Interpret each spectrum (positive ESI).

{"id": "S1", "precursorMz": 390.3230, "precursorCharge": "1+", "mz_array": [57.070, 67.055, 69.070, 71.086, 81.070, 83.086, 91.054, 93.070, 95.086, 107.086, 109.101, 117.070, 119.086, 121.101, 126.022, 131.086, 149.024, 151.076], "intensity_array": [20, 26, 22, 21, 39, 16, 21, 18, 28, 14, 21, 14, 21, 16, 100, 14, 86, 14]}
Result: Ion C21H44NO5+, likely [M+NH4]+ of C21H40O5; structure open. This scan alone may not settle the call. tR 336 s.
Peak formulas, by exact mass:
- 151.076: C9H11O2+
- 131.086: C10H11+
- 119.086: C9H11+
- 117.070: C9H9+
- 109.101: C8H13+
- 107.086: C8H11+
- 95.086: C7H11+
- 93.070: C7H9+
- 91.054: C7H7+
- 83.086: C6H11+
- 81.070: C6H9+
- 71.086: C5H11+
- 69.070: C5H9+
- 67.055: C5H7+
- 57.070: C4H9+

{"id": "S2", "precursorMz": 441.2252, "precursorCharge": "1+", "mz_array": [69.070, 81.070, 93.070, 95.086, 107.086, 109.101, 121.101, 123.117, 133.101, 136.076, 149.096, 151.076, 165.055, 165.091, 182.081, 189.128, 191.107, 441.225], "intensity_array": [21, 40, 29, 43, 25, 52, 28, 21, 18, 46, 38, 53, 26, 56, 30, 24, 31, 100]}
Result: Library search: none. Formula: undetermined. Small ions: 165.091 C10H13O2+, 151.076 C9H11O2+, 149.096 C10H13O+, 136.076 C8H10NO+, 123.117 C9H15+, 109.101 C8H13+, 107.086 C8H11+, 95.086 C7H11+, 93.070 C7H9+, 81.070 C6H9+, 69.070 C5H9+. Often a marker: 136.076 (tyrosine immonium); isomers are possible. tR 332 s.

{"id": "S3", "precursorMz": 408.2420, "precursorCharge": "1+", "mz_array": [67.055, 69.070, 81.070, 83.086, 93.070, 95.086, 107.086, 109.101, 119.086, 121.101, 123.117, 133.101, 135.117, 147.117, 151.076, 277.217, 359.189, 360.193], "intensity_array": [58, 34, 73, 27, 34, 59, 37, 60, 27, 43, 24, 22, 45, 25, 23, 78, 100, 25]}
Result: Ion C19H38NO6S+, likely [M+NH4]+ of C19H34O6S; structure open. This scan alone may not settle the call. tR 331 s.
Peak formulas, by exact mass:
- 359.189: C18H31O5S+ loss of CH7NO
- 277.217: C18H29O2+ loss of CH9NO4S
- 151.076: C9H11O2+
- 147.117: C11H15+
- 123.117: C9H15+
- 119.086: C9H11+
- 109.101: C8H13+
- 107.086: C8H11+
- 95.086: C7H11+
- 93.070: C7H9+
- 83.086: C6H11+
- 81.070: C6H9+
- 69.070: C5H9+
- 67.055: C5H7+

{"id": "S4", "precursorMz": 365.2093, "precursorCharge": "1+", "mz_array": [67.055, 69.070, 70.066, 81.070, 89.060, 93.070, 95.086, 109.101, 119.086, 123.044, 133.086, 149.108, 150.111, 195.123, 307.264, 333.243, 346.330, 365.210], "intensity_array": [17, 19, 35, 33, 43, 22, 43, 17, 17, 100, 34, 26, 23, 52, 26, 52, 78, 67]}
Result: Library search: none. Formula: undetermined. Small ions: 149.108 C9H13N2+, 123.044 C7H7O2+, 119.086 C9H11+, 109.101 C8H13+, 95.086 C7H11+, 93.070 C7H9+, 89.060 C4H9O2+, 81.070 C6H9+, 70.066 C4H8N+, 69.070 C5H9+, 67.055 C5H7+. Often a marker: 89.060 (polyethylene glycol unit), 70.066 (proline immonium); isomers are possible. tR 328 s.

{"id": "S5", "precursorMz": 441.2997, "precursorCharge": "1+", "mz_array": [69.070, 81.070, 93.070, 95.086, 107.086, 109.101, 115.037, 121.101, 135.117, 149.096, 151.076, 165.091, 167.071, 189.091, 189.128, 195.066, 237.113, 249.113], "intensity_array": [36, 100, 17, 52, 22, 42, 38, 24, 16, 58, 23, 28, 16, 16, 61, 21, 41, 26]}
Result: Tentative composition C28H41O4+. This ion alone may not settle the call. tR 327 s.
Peak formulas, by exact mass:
- 249.113: C14H17O4+ loss of C14H24
- 237.113: C13H17O4+
- 195.066: C10H11O4+
- 189.128: C13H17O+
- 189.091: C12H13O2+
- 167.071: C9H11O3+
- 165.091: C10H13O2+
- 151.076: C9H11O2+
- 149.096: C10H13O+
- 109.101: C8H13+
- 107.086: C8H11+
- 95.086: C7H11+
- 93.070: C7H9+
- 81.070: C6H9+
- 69.070: C5H9+

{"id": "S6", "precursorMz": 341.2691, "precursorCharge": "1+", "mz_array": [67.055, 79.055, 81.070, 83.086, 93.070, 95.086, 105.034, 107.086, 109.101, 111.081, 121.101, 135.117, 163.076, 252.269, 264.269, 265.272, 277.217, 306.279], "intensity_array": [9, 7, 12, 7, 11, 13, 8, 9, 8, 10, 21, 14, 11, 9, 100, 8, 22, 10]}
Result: Ion C20H37O4+, likely [M+H]+ of C20H36O4; structure open. tR 336 s.
Peak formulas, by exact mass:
- 277.217: C18H29O2+ loss of C2H8O2
- 163.076: C10H11O2+ loss of C10H26O2
- 111.081: C7H11O+
- 109.101: C8H13+
- 107.086: C8H11+
- 105.034: C7H5O+
- 95.086: C7H11+
- 93.070: C7H9+
- 83.086: C6H11+
- 81.070: C6H9+
- 79.055: C6H7+
- 67.055: C5H7+

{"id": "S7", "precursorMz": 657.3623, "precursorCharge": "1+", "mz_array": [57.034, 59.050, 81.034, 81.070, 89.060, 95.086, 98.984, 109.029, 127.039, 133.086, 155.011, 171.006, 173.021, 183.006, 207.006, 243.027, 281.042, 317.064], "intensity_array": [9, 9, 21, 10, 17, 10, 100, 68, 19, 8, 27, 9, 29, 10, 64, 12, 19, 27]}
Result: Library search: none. Ranked ion formulas (unconfirmed): C30H58O13P+, score 0.24. Small ions: 127.039 C6H7O3+, 109.029 C6H5O2+, 95.086 C7H11+, 89.060 C4H9O2+, 81.070 C6H9+, 81.034 C5H5O+, 59.050 C3H7O+, 57.034 C3H5O+. Often a marker: 89.060 (polyethylene glycol unit); isomers are possible. tR 330 s.

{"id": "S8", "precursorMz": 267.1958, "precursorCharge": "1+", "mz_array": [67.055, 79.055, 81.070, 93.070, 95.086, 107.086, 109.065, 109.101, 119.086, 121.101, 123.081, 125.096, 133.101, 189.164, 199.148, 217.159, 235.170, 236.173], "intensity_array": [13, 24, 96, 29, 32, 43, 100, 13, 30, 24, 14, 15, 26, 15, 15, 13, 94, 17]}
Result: A weak lead: FA 15:3;O methyl ester, C16H26O3, [M+H]+. tR 325 s.
Peak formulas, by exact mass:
- 235.170: C15H23O2+ loss of CH4O
- 217.159: C15H21O+ loss of CH6O2
- 199.148: C15H19+ loss of CH8O3
- 189.164: C14H21+ loss of C2H6O3
- 125.096: C8H13O+ loss of C8H14O2
- 123.081: C8H11O+ loss of C8H16O2
- 119.086: C9H11+ loss of C7H16O3
- 109.101: C8H13+ loss of C8H14O3
- 109.065: C7H9O+ loss of C9H18O2
- 107.086: C8H11+ loss of C8H16O3
- 95.086: C7H11+ loss of C9H16O3
- 93.070: C7H9+ loss of C9H18O3
- 81.070: C6H9+ loss of C10H18O3
- 79.055: C6H7+ loss of C10H20O3
- 67.055: C5H7+

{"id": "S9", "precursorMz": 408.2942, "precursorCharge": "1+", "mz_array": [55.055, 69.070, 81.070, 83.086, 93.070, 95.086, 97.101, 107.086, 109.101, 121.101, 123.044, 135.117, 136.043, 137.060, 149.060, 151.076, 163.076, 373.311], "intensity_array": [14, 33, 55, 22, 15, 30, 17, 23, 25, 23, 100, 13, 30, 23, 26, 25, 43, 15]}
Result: Ion C24H42NO2S+, likely [M+H]+ of C24H41NO2S; structure open. Class: Prenol lipids. This scan alone may not settle the call. tR 327 s.
Ranked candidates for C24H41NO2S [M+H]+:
- COC(=O)C(N)CSCC=C(C)CCC=C(C)CCC=C(C)CCC=C(C)C, p=0.30
- COC(=O)C(CS)NCC=C(C)CCC=C(C)CCC=C(C)CCC=C(C)C, p=0.03
- COC(=O)C(N)CSC(C=C(C)CCC=C(C)C)CC=C(C)CCC=C(C)C, p=0.03
- not listed, p=0.64
Peak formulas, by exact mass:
- 163.076: C10H11O2+
- 151.076: C9H11O2+
- 149.060: C9H9O2+
- 137.060: C8H9O2+
- 136.043: C4H10NO2S+
- 123.044: C7H7O2+
- 109.101: C8H13+
- 107.086: C8H11+
- 97.101: C7H13+
- 95.086: C7H11+
- 93.070: C7H9+
- 83.086: C6H11+
- 81.070: C6H9+
- 69.070: C5H9+
- 55.055: C4H7+

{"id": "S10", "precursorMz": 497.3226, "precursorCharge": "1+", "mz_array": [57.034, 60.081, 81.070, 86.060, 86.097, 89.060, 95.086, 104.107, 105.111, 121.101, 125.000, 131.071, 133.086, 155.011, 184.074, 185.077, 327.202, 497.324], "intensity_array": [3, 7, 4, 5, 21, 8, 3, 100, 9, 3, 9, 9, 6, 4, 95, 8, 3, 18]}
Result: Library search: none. Formula: undetermined. Small ions: 131.071 C6H11O3+, 104.107 C5H14NO+, 89.060 C4H9O2+, 86.097 C5H12N+, 60.081 C3H10N+. Often a marker: 104.107 (choline); isomers are possible. tR 327 s.

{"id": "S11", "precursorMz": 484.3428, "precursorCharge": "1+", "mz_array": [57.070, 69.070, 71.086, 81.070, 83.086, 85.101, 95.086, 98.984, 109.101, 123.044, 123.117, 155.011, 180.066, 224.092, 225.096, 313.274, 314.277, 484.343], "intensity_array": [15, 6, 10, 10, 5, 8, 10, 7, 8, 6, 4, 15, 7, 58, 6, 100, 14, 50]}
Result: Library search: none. Ranked ion formulas (unconfirmed): C30H46NO4+, score 0.73. Under C30H46NO4+: fragment formulas: 313.274 C19H37O3+, 224.092 C11H14NO4+, 180.066 C9H10NO3+, 123.044 C7H7O2+, 109.101 C8H13+, 95.086 C7H11+, 85.101 C6H13+, 83.086 C6H11+, 81.070 C6H9+, 71.086 C5H11+, 69.070 C5H9+, 57.070 C4H9+. tR 323 s.

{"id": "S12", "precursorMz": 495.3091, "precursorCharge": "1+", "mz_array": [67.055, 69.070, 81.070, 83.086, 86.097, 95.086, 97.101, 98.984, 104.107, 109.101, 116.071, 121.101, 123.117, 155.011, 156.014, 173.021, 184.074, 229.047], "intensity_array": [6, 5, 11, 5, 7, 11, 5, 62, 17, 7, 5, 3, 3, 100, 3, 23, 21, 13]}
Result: Ion C24H48O8P+, likely [M+H]+ of C24H47O8P; structure open. Class: Glycerophospholipids. tR 335 s.
Peak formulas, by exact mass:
- 229.047: C6H14O7P+
- 184.074: C9H12O4+•
- 173.021: C3H10O6P+
- 155.011: C3H8O5P+
- 109.101: C8H13+
- 98.984: H4O4P+
- 97.101: C7H13+
- 95.086: C7H11+
- 83.086: C6H11+
- 81.070: C6H9+
- 69.070: C5H9+
- 67.055: C5H7+

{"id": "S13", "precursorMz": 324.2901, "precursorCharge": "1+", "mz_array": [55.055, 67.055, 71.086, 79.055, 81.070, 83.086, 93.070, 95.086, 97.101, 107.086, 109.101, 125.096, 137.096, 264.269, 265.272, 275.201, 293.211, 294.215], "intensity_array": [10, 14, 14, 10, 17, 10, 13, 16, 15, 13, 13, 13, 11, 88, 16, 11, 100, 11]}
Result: Likely the lipid Cer 20:1;O2 (C20H39NO3, [M+H-H2O]+). tR 337 s.
Peak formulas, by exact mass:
- 264.269: C18H34N+ loss of C2H4O2
- 137.096: C9H13O+ loss of C11H25NO
- 125.096: C8H13O+ loss of C12H25NO
- 109.101: C8H13+
- 107.086: C8H11+
- 97.101: C7H13+
- 95.086: C7H11+
- 93.070: C7H9+
- 83.086: C6H11+
- 81.070: C6H9+
- 79.055: C6H7+
- 71.086: C5H11+
- 67.055: C5H7+
- 55.055: C4H7+

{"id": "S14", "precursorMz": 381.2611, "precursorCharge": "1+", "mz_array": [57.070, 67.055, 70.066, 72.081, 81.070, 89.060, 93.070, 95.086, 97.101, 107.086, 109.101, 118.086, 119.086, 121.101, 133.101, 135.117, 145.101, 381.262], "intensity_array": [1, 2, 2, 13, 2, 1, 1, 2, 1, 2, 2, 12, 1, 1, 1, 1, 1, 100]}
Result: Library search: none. Formula: undetermined. Small ions: 145.101 C11H13+, 119.086 C9H11+, 118.086 C5H12NO2+, 109.101 C8H13+, 107.086 C8H11+, 97.101 C7H13+, 95.086 C7H11+, 93.070 C7H9+, 89.060 C4H9O2+, 81.070 C6H9+, 72.081 C4H10N+, 70.066 C4H8N+, 67.055 C5H7+, 57.070 C4H9+. Often a marker: 70.066 (proline immonium); isomers are possible. tR 335 s.

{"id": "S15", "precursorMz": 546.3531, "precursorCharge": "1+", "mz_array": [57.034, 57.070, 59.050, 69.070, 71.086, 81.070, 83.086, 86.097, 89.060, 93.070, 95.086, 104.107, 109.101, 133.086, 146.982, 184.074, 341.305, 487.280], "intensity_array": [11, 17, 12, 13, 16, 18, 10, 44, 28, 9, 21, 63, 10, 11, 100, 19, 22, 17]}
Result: Ion C26H54NNaO7P+, likely [M+Na]+ of C26H54NO7P; structure open. Class: Glycerophospholipids. tR 331 s.
Peak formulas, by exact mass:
- 487.280: C23H45NaO7P+ loss of C3H9N
- 341.305: C21H41O3+
- 146.982: C2H5NaO4P+
- 109.101: C8H13+
- 104.107: C5H14NO+
- 95.086: C7H11+
- 93.070: C7H9+
- 86.097: C5H12N+
- 83.086: C6H11+
- 81.070: C6H9+
- 71.086: C5H11+
- 69.070: C5H9+
- 59.050: C3H7O+
- 57.070: C4H9+
- 57.034: C3H5O+

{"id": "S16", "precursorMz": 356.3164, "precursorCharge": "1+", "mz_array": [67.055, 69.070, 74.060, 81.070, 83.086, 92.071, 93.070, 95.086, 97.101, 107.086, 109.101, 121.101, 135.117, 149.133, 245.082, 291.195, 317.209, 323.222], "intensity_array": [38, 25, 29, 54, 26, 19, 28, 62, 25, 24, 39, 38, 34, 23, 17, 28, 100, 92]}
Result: The ion is C21H42NO3+. tR 325 s.
Peak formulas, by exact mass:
- 149.133: C11H17+
- 109.101: C8H13+
- 107.086: C8H11+
- 97.101: C7H13+
- 95.086: C7H11+
- 93.070: C7H9+
- 83.086: C6H11+
- 81.070: C6H9+
- 69.070: C5H9+
- 67.055: C5H7+

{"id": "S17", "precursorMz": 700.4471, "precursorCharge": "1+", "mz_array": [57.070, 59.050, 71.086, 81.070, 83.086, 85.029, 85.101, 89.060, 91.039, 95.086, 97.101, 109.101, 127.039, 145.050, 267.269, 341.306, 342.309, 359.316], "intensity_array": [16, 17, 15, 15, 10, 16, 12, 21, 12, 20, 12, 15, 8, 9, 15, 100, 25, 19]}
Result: Tentative composition C33H66NO14+. tR 330 s.
Peak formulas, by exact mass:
- 359.316: C21H43O4+
- 341.306: C21H41O3+
- 267.269: C18H35O+
- 145.050: C6H9O4+
- 127.039: C6H7O3+
- 109.101: C8H13+
- 97.101: C7H13+
- 95.086: C7H11+
- 91.039: C3H7O3+
- 89.060: C4H9O2+
- 85.101: C6H13+
- 85.029: C4H5O2+
- 83.086: C6H11+
- 81.070: C6H9+
- 71.086: C5H11+
- 59.050: C3H7O+
- 57.070: C4H9+

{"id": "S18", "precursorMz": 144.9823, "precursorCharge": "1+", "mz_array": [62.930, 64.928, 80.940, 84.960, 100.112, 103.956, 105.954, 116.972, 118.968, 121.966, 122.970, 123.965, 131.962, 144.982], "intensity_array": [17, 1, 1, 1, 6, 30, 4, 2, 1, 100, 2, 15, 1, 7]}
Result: Reads as inorganic or metal-containing ion. tR 332 s.

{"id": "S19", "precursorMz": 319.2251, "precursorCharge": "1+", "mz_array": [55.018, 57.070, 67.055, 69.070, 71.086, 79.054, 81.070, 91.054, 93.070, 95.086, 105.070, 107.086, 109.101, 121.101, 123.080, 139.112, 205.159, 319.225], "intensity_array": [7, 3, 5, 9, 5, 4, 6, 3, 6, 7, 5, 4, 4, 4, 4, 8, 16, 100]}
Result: Tentative composition C18H32NaO3+. tR 338 s.
Peak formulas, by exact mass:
- 319.225: precursor
- 205.159: C14H21O+ loss of C4H11NaO2
- 139.112: C9H15O+ loss of C9H17NaO2
- 123.080: C8H11O+ loss of C10H21NaO2
- 109.101: C8H13+
- 107.086: C8H11+
- 105.070: C8H9+
- 95.086: C7H11+
- 93.070: C7H9+
- 91.054: C7H7+
- 81.070: C6H9+
- 79.054: C6H7+
- 71.086: C5H11+
- 69.070: C5H9+
- 67.055: C5H7+
- 57.070: C4H9+
- 55.018: C3H3O+

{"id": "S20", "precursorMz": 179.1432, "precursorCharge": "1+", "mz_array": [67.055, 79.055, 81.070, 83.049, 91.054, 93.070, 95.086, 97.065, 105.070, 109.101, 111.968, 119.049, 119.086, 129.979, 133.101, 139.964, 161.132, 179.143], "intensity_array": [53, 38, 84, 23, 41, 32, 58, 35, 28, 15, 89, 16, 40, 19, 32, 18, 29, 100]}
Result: The ion is C12H19O+. tR 325 s.
Peak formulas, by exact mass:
- 179.143: precursor
- 161.132: C12H17+ loss of H2O
- 119.086: C9H11+ loss of C3H8O
- 109.101: C8H13+ loss of C4H6O
- 105.070: C8H9+ loss of C4H10O
- 97.065: C6H9O+ loss of C6H10
- 95.086: C7H11+ loss of C5H8O
- 93.070: C7H9+ loss of C5H10O
- 91.054: C7H7+ loss of C5H12O
- 83.049: C5H7O+ loss of C7H12
- 81.070: C6H9+ loss of C6H10O
- 79.055: C6H7+ loss of C6H12O
- 67.055: C5H7+ loss of C7H12O

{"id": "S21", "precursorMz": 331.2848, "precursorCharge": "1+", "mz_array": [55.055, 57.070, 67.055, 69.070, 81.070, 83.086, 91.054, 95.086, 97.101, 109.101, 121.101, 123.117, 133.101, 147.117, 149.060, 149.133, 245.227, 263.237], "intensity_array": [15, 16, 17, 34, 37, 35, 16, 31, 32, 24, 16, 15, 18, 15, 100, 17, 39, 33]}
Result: Ion C19H39O4+, likely [M+H]+ of C19H38O4; structure open. Class: Fatty Acyls. tR 338 s.
Ranked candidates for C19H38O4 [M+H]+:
- methyl 9,18-dihydroxyoctadecanoate, COC(=O)CCCCCCCC(O)CCCCCCCCCO, p=0.14
- methyl 10,18-dihydroxyoctadecanoate, COC(=O)CCCCCCCCC(O)CCCCCCCCO, p=0.13
- methyl 9,10-dihydroxyoctadecanoate, CCCCCCCCC(O)C(O)CCCCCCCC(=O)OC, p=0.04
- not listed, p=0.69
Peak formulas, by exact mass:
- 263.237: C18H31O+ loss of CH8O3
- 245.227: C18H29+ loss of CH10O4
- 149.133: C11H17+ loss of C8H22O4
- 147.117: C11H15+ loss of C8H24O4
- 123.117: C9H15+
- 109.101: C8H13+
- 97.101: C7H13+
- 95.086: C7H11+
- 91.054: C7H7+
- 83.086: C6H11+
- 81.070: C6H9+
- 69.070: C5H9+
- 67.055: C5H7+
- 57.070: C4H9+
- 55.055: C4H7+

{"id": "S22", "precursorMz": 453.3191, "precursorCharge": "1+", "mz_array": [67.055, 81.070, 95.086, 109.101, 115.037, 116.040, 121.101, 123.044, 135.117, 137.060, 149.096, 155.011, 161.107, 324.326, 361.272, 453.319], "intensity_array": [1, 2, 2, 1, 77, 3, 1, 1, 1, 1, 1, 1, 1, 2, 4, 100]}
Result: Ion C24H46NaO6+, likely [M+Na]+ of C24H46O6; structure open. tR 324 s.
Peak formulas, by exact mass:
- 453.319: precursor
- 361.272: C21H38NaO3+ loss of C3H8O3
- 115.037: C3H8NaO3+

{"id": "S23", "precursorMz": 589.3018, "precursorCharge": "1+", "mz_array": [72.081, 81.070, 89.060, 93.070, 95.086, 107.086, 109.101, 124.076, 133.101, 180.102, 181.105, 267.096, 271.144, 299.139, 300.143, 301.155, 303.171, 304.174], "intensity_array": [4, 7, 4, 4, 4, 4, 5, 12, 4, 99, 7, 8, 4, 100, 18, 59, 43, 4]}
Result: Tentatively C=CC1=C(C)C(Cc2[nH]c(Cc3[nH]c(C=C4NC(=O)C(C)=C4CC)c(C)c3CCC(=O)O)c(CCC(=O)O)c2C)NC1=O or a related isomer (C33H40N4O6, [M+H]+). Class: Tetrapyrroles and derivatives. tR 334 s.
Peak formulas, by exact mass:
- 303.171: C17H23N2O3+
- 301.155: C17H21N2O3+
- 299.139: C17H19N2O3+
- 271.144: C16H19N2O2+
- 180.102: C10H14NO2+
- 124.076: C7H10NO+
- 109.101: C8H13+
- 95.086: C7H11+
- 93.070: C7H9+
- 81.070: C6H9+
- 72.081: C4H10N+

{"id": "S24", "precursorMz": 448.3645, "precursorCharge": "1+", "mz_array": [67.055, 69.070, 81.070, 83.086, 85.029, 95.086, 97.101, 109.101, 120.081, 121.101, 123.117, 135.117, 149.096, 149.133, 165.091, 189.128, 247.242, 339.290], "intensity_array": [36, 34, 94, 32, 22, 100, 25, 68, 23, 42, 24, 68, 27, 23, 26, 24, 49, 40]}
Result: Tentative composition C24H50NO6+. tR 325 s.
Peak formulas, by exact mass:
- 339.290: C21H39O3+ loss of C3H11NO3
- 189.128: C13H17O+
- 165.091: C10H13O2+
- 149.133: C11H17+
- 149.096: C10H13O+
- 123.117: C9H15+
- 109.101: C8H13+
- 97.101: C7H13+
- 95.086: C7H11+
- 85.029: C4H5O2+
- 83.086: C6H11+
- 81.070: C6H9+
- 69.070: C5H9+
- 67.055: C5H7+

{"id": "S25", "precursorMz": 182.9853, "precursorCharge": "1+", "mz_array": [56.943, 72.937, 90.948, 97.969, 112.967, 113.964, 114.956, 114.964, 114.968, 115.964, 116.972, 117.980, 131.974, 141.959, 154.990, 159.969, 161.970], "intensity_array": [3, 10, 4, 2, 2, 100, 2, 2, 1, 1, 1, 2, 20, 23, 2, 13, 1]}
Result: Reads as inorganic or metal-containing ion. tR 331 s.

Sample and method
Organism: Mus musculus
Mass spectrometer: Q Exactive
Material: feces
Method: C18 positive mode DDA Q Exactive
Project: Maternal Infant Mouse Antibiotics
